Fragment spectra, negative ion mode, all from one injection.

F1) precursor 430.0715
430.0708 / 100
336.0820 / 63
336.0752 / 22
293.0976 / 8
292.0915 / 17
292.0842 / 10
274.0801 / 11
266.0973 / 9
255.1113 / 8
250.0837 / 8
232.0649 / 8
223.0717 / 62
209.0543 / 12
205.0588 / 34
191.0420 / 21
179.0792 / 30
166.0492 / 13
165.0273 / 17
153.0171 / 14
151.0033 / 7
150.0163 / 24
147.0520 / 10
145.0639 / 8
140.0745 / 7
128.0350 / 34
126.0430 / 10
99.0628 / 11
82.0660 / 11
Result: No confident formula. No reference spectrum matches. It comes off at 358 s. CE 15.

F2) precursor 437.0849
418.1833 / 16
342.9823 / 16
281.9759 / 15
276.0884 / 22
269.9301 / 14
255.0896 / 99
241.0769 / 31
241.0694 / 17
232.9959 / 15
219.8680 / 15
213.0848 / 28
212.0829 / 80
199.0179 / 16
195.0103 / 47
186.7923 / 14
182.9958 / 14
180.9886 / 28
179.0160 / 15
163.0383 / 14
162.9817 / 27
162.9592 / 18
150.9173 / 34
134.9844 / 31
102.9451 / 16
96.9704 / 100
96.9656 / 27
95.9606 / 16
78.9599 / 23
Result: [M-H]- of C17H19N4O8P, probably Cc1cc2nc3c(O)nc(=O)nc-3n(CC(O)C(O)C3COP(=O)(O)O3)c2cc1C. (p = 0.73). It comes off at 379 s. CE 15.
Possible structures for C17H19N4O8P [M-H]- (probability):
  Cc1cc2nc3c(O)nc(=O)nc-3n(CC(O)C(O)C3COP(=O)(O)O3)c2cc1C 73%
  none of these 27%
Peak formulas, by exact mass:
  78.9599: O3P- metaphosphate
  96.9704: H2O4P- dihydrogen phosphate
  182.9958: C6H4N2O3P-
  212.0829: C12H10N3O-
  232.9959: C6H6N2O6P-
  241.0769: C10H14N2O3P-
  276.0884: C14H14NO5-

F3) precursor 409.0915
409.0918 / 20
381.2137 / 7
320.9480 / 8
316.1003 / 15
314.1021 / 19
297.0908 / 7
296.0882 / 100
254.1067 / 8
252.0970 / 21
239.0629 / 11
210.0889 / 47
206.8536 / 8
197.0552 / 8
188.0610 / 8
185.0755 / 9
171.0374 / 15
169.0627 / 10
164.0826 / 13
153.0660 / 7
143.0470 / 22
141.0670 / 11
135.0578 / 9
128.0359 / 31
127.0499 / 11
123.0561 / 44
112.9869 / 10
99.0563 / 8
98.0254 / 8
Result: No confident formula. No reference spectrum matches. It comes off at 360 s. CE 15.

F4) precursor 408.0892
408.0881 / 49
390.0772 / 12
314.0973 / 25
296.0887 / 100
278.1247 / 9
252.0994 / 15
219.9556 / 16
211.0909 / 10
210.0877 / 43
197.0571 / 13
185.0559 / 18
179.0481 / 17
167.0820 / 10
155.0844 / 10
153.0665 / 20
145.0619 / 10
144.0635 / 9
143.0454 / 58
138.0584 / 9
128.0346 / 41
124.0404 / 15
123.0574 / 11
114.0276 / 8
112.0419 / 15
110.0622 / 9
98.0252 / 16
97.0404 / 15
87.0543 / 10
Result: No confident formula. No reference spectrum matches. It comes off at 360 s. CE 15.

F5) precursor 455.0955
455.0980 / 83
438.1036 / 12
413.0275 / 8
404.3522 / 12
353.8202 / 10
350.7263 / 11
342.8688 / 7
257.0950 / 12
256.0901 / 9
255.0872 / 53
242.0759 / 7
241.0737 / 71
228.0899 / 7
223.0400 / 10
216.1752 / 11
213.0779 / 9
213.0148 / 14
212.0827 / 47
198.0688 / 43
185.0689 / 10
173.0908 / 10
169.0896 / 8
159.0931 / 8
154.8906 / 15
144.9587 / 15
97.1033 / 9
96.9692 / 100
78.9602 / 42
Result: [M-H]- of C17H21N4O9P, probably flavin mononucleotide, Cc1cc2nc3c(O)nc(=O)nc-3n(CC(O)C(O)C(O)COP(=O)(O)O)c2cc1C. (p = 0.77). It comes off at 378 s. CE 15.
Possible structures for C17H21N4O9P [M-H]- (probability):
  flavin mononucleotide, Cc1cc2nc3c(O)nc(=O)nc-3n(CC(O)C(O)C(O)COP(=O)(O)O)c2cc1C 77%
  Cc1cc2nc3c(=O)[nH]c(=O)nc-3n(CC(O)C(OP(=O)(O)O)C(O)CO)c2cc1C 9%
  Cc1cc2nc3c(=O)[nH]c(=O)nc-3n(CC(O)C(O)C(CO)OP(=O)(O)O)c2cc1C 7%
  none of these 7%
Peak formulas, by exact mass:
  78.9602: O3P- metaphosphate
  96.9692: H2O4P- dihydrogen phosphate
  97.1033: C7H13-
  159.0931: C10H11N2-
  212.0827: C12H10N3O-
  213.0148: C7H5N2O6-
  455.0980: C17H20N4O9P- precursor

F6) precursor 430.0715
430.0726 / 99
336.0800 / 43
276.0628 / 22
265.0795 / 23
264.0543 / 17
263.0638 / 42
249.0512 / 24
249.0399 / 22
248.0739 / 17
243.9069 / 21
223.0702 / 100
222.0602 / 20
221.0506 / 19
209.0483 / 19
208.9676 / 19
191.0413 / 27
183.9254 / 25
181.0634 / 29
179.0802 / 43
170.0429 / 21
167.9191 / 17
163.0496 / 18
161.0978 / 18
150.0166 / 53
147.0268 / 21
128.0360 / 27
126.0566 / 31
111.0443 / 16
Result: No confident formula. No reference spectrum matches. It comes off at 358 s. CE 15.

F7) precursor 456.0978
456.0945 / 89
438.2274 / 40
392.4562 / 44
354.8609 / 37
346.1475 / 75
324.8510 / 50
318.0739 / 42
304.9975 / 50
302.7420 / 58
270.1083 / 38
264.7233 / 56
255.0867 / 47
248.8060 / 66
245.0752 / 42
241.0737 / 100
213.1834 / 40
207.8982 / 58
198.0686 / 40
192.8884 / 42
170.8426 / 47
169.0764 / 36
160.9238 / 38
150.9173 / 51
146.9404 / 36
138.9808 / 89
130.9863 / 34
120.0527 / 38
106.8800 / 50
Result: Best ion formula, uncertain: C17H20N4O9P-. The selected precursor is its M+1 isotope peak. It comes off at 380 s. CE 15.

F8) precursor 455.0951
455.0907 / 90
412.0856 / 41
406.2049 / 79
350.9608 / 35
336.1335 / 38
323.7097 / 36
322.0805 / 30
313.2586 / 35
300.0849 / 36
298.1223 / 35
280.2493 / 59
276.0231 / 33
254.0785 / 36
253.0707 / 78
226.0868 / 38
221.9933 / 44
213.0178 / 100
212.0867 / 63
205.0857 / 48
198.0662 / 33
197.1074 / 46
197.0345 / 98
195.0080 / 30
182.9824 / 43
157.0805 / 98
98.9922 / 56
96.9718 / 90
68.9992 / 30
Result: Best ion formula, uncertain: C17H20N4O9P-. (p = 0.66). It comes off at 373 s. CE 15.
Possible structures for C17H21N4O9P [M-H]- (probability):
  flavin mononucleotide, Cc1cc2nc3c(O)nc(=O)nc-3n(CC(O)C(O)C(O)COP(=O)(O)O)c2cc1C 30%
  Cc1cc2nc3c(=O)[nH]c(=O)nc-3n(CC(O)C(OP(=O)(O)O)C(O)CO)c2cc1C 15%
  Cc1cc2nc3c(=O)[nH]c(=O)nc-3n(CC(O)C(O)C(CO)OP(=O)(O)O)c2cc1C 9%
  Cc1ccc2c(nc3c(=O)[nH]c(=O)nc-3n2CC(O)C(O)C(O)COP(=O)(O)O)c1C 4%
  Cc1cc2nc3c(=O)[nH]c(=O)nc-3n(CC(OP(=O)(O)O)C(O)C(O)CO)c2cc1C 4%
  none of these 38%
Peak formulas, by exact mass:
  68.9992: C3HO2-
  182.9824: C2H4N2O6P-
  221.9933: C4H5N3O6P-
  298.1223: C16H16N3O3-
  336.1335: C16H20N2O6-•

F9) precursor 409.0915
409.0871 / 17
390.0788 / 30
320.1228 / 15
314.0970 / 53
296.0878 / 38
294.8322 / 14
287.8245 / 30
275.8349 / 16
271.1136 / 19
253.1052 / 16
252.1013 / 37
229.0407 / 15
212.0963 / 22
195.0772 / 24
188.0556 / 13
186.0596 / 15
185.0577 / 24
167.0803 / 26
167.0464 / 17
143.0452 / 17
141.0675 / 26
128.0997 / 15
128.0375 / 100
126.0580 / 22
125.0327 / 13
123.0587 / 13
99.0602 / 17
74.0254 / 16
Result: No confident formula. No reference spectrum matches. It comes off at 361 s. CE 15.

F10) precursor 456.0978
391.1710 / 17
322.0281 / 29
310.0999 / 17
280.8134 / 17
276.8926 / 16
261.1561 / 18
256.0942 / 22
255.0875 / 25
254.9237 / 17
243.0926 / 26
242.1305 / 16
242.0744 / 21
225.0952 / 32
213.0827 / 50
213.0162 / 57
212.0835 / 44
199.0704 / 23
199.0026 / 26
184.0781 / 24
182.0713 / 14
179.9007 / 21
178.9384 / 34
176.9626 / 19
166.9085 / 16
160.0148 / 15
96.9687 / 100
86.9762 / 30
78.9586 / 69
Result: Tentatively flavin mononucleotide, Cc1cc2nc3c(O)nc(=O)nc-3n(CC(O)C(O)C(O)COP(=O)(O)O)c2cc1C (C17H21N4O9P, [M-H]-). The selected precursor is its M+1 isotope peak. (p = 0.51). It comes off at 380 s. CE 15.

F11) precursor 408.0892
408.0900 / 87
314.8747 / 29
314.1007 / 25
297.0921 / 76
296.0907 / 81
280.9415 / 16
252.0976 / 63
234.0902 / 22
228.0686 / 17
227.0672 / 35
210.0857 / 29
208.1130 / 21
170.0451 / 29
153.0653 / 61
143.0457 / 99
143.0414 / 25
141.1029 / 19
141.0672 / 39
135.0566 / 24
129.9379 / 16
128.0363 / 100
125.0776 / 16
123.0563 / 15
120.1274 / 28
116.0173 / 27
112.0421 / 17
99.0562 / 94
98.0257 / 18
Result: Candidate ion formulas, none certain: C14H22N3O7S2- (score 0.22, explains 92%). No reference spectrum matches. It comes off at 355 s. CE 15.

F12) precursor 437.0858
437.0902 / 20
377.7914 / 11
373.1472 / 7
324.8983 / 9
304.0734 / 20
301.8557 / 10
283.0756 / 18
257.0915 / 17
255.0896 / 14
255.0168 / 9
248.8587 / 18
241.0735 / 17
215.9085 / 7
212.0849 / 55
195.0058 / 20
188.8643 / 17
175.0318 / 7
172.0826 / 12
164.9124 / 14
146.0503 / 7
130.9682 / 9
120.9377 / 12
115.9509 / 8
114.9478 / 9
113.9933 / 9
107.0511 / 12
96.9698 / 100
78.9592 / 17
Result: Tentatively Cc1cc2nc3c(O)nc(=O)nc-3n(CC(O)C(O)C3COP(=O)(O)O3)c2cc1C (C17H19N4O8P, [M-H]-). (p = 0.51). It comes off at 374 s. CE 15.
Possible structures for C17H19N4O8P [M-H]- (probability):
  Cc1cc2nc3c(O)nc(=O)nc-3n(CC(O)C(O)C3COP(=O)(O)O3)c2cc1C 51%
  Cc1cc2nc3c(=O)n(P(=O)=O)c(=O)nc-3n(CC(O)C(O)C(O)CO)c2cc1C 13%
  none of these 36%
Peak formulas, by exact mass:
  78.9592: O3P-
  96.9698: H2O4P-
  107.0511: C7H7O-
  437.0902: C17H18N4O8P- precursor

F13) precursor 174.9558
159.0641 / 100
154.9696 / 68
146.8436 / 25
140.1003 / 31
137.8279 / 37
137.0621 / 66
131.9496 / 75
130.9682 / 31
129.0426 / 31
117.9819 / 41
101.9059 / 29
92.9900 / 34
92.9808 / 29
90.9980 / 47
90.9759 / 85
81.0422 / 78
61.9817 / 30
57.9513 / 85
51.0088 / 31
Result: Best ion formula, uncertain: CH5O6P2-. Some main peaks are unassigned, so the spectrum may be mixed. It comes off at 381 s. CE 15.

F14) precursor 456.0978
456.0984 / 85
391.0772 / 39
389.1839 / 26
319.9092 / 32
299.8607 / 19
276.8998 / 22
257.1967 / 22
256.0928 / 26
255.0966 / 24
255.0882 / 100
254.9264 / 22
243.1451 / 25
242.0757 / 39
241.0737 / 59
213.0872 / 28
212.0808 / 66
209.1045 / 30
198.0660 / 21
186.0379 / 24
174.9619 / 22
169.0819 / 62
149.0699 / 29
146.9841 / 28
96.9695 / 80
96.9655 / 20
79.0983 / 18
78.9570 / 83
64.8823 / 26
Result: Best ion formula, uncertain: C17H20N4O9P-. The selected precursor is its M+1 isotope peak. It comes off at 375 s. CE 15.

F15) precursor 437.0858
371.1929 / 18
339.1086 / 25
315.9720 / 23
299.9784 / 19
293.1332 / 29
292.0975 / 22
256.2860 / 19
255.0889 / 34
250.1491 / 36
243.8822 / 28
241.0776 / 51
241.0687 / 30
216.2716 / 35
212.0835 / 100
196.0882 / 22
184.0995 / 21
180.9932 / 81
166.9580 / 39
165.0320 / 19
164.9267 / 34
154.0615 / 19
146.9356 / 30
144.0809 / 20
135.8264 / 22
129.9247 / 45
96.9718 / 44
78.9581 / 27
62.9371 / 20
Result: [M-H]- of C17H19N4O8P, probably Cc1cc2nc3c(O)nc(=O)nc-3n(CC(O)C(O)C3COP(=O)(O)O3)c2cc1C. It comes off at 374 s. CE 15.

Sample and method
Acquired on: Waters SYNAPT G2-S
